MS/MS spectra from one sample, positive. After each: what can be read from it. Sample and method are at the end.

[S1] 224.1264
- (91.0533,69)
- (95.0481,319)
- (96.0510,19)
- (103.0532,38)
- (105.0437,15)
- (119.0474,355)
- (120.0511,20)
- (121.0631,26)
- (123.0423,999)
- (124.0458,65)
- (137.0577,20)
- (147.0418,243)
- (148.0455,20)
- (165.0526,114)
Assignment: Precursor loses C3H9N to 165.0526. By mass alone: 91.0533 C7H7+. Formula: undetermined. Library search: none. Observed at 24 s.

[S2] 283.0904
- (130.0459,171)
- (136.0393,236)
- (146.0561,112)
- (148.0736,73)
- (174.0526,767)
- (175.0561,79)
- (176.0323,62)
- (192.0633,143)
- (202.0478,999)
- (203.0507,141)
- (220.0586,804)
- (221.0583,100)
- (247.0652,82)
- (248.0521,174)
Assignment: Precursor loses H2O + NH3 to 248.0521. Candidate ion formulas, none certain: C10H16N2NaO6+, score 0.18. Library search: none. Observed at 42 s.

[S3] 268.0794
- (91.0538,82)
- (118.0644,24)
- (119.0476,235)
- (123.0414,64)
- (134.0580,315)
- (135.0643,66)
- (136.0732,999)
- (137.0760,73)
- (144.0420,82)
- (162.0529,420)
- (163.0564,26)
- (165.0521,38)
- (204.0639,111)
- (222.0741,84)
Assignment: The ion is C12H14NO6+. Observed at 66 s.

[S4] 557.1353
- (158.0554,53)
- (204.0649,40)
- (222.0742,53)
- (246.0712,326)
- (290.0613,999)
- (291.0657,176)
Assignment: Ion C24H26N2NaO12+, likely [2M+Na]+ of C12H13NO6; structure open. Another ion of the same compound would help confirm this. (p = 0.77). Observed at 67 s.
Peak assignments: 222.0742 = C9H13NNaO4+

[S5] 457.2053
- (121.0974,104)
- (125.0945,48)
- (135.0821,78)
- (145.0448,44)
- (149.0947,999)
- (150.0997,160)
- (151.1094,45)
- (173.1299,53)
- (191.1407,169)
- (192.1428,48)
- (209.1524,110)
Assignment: Tentative composition C20H34NaO10+. Another ion of the same compound would help confirm this. Observed at 216 s.

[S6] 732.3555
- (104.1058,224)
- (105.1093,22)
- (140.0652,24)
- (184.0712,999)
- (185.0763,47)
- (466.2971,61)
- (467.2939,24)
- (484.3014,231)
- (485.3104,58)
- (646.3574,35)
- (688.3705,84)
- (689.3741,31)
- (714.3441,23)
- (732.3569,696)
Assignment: Formula: undetermined. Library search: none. Observed at 225 s.

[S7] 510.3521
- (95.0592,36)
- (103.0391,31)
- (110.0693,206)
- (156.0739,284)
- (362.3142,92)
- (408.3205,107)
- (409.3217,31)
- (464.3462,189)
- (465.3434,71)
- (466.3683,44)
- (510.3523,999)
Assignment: Precursor loses CH2O2 to 464.3462. By mass alone: 103.0391 C4H7O3+. Formula: undetermined. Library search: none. Observed at 360 s.

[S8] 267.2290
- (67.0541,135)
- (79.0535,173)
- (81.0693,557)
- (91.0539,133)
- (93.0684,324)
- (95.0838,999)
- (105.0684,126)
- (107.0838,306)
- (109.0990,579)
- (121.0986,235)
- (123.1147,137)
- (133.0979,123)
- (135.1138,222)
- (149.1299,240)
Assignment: By mass alone: 67.0541 C5H7+. Formula: undetermined. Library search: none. Observed at 378 s.

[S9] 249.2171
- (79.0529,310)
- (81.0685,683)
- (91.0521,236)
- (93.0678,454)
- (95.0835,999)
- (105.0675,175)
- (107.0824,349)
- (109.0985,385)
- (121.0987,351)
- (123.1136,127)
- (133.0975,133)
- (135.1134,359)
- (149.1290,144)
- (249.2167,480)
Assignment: Formula: undetermined. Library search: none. Observed at 417 s.

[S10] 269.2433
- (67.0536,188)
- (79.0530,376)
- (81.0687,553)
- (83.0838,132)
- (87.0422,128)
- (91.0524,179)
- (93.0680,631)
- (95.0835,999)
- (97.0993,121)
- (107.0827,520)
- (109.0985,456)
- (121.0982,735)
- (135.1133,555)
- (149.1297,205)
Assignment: By mass alone: 67.0536 C5H7+. Formula: undetermined. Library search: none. Observed at 419 s.

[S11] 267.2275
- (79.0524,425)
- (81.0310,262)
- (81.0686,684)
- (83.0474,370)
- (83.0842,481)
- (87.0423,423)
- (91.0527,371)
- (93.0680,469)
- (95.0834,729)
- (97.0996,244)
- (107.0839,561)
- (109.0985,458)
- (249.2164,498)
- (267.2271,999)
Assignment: Precursor loses H2O to 249.2164. Formula: undetermined. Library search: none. Observed at 428 s.

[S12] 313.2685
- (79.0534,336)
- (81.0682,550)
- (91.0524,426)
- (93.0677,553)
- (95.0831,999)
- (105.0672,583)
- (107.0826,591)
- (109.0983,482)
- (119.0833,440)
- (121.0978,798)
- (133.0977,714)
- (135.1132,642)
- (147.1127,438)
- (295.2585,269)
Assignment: Precursor loses H2O to 295.2585. By mass alone: 79.0534 C6H7+. Formula: undetermined. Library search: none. Observed at 440 s.

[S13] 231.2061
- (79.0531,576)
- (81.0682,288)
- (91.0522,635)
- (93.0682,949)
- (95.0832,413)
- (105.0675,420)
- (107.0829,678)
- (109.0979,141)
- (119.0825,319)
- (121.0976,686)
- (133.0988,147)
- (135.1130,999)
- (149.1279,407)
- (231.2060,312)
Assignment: By mass alone: 149.1279 C6H17N2O2+. Formula: undetermined. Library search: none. Observed at 442 s.

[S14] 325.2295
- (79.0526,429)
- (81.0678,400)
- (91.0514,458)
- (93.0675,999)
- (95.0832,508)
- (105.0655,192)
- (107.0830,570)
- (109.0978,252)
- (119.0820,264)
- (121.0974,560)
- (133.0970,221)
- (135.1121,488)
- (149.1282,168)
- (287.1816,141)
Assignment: By mass alone: 105.0655 C3H9N2O2+. Formula: undetermined. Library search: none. Observed at 445 s.

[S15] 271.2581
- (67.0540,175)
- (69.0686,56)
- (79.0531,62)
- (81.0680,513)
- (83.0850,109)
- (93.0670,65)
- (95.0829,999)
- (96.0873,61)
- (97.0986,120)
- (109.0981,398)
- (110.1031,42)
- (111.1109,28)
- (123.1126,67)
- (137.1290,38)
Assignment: By mass alone: 67.0540 C5H7+. Formula: undetermined. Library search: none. Observed at 446 s.

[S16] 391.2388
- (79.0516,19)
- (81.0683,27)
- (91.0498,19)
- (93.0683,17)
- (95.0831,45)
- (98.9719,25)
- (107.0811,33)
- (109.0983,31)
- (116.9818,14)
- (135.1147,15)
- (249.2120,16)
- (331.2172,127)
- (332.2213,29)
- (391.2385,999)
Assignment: Precursor loses C2H4O2 to 331.2172. By mass alone: 107.0811 C3H11N2O2+. Formula: undetermined. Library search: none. Observed at 452 s.

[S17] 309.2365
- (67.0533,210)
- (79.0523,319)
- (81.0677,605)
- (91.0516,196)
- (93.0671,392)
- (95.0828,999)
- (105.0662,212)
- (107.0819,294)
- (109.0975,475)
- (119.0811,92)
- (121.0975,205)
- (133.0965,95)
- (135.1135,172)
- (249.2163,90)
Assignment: By mass alone: 133.0965 C5H13N2O2+, 119.0811 C4H11N2O2+. Formula: undetermined. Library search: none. Observed at 453 s.

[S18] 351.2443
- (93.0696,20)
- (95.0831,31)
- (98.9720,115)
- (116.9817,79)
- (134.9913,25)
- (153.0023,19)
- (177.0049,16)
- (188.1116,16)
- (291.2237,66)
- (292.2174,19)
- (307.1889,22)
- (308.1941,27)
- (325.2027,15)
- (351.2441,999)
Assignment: Precursor loses C2H4O2 to 291.2237. By mass alone: 93.0696 C7H9+. Formula: undetermined. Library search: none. Observed at 457 s.

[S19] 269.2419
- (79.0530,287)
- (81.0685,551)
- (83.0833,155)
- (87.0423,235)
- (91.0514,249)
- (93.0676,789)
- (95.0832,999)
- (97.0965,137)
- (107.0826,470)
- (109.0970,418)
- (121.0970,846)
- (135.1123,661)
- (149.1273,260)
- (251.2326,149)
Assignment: Formula: undetermined. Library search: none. Observed at 458 s.

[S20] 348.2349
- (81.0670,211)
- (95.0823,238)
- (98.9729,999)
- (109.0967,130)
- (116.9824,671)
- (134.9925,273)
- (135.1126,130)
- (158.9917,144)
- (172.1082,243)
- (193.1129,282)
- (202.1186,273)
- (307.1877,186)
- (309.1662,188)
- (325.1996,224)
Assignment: By mass alone: 135.1126 C5H15N2O2+. Formula: undetermined. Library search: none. Observed at 460 s.

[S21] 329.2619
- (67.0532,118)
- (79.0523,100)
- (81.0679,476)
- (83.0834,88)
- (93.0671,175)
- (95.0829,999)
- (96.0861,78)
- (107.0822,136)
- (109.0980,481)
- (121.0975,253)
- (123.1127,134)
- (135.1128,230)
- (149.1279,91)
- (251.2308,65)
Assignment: Formula: undetermined. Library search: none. Observed at 461 s.

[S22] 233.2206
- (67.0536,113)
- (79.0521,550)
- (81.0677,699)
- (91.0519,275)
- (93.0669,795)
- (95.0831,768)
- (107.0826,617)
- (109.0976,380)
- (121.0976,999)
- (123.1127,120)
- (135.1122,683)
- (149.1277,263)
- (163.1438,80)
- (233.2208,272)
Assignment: By mass alone: 163.1438 C7H19N2O2+, 149.1277 C6H17N2O2+, 135.1122 C5H15N2O2+. Formula: undetermined. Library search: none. Observed at 461 s.

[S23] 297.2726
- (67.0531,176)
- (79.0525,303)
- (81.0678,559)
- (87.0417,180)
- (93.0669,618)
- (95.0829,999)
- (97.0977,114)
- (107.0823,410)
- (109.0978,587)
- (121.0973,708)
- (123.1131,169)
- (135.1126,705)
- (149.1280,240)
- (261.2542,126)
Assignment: Formula: undetermined. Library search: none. Observed at 463 s.

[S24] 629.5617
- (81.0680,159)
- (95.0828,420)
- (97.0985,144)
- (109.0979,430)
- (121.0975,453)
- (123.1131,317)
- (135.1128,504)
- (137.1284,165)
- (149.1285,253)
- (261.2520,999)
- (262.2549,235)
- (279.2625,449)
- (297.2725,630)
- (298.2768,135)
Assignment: By mass alone: 149.1285 C6H17N2O2+, 135.1128 C5H15N2O2+. Formula: undetermined. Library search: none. Observed at 464 s.

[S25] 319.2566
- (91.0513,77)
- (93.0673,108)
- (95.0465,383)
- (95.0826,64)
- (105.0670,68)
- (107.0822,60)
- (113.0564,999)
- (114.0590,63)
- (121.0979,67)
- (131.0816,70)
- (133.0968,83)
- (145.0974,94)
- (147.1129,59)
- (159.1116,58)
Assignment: Formula: undetermined. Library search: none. Observed at 468 s.

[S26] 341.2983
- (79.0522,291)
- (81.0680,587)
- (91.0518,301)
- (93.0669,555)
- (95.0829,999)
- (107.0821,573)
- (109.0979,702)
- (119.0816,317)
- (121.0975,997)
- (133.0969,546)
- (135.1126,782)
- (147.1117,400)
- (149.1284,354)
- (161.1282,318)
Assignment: By mass alone: 135.1126 C5H15N2O2+, 133.0969 C5H13N2O2+. Formula: undetermined. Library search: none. Observed at 472 s.

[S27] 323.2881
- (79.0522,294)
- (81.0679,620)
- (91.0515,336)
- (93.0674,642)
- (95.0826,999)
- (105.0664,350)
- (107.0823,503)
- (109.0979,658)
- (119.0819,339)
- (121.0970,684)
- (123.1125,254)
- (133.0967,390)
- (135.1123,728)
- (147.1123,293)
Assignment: By mass alone: 135.1123 C5H15N2O2+, 121.0970 C4H13N2O2+. Formula: undetermined. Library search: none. Observed at 473 s.

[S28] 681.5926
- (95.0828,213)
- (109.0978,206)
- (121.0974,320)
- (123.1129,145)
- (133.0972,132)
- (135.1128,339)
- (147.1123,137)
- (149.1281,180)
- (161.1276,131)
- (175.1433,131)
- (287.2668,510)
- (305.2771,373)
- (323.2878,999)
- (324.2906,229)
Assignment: By mass alone: 149.1281 C6H17N2O2+, 147.1123 C6H15N2O2+, 135.1128 C5H15N2O2+. Formula: undetermined. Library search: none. Observed at 474 s.

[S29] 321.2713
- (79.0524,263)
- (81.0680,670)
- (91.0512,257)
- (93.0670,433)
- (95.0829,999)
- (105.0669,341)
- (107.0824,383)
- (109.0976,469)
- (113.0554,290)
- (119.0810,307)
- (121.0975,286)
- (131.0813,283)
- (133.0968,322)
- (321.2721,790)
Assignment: By mass alone: 119.0810 C4H11N2O2+. Formula: undetermined. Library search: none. Observed at 480 s.

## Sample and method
Source given for the study: food metagenome
MS platform: maXis
Study design: A reference collection of about 3500 food and beverage samples from the Global FoodOmics Project, analysed by untargeted LC-MS/MS to support a food-specific spectral search tool. The runs are not arranged as a controlled experiment with comparison groups.
Method: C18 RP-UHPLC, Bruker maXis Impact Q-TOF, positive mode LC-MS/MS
Extract: ethanol
Material: food and beverage
Data set: Global Foodomics dataset 3500
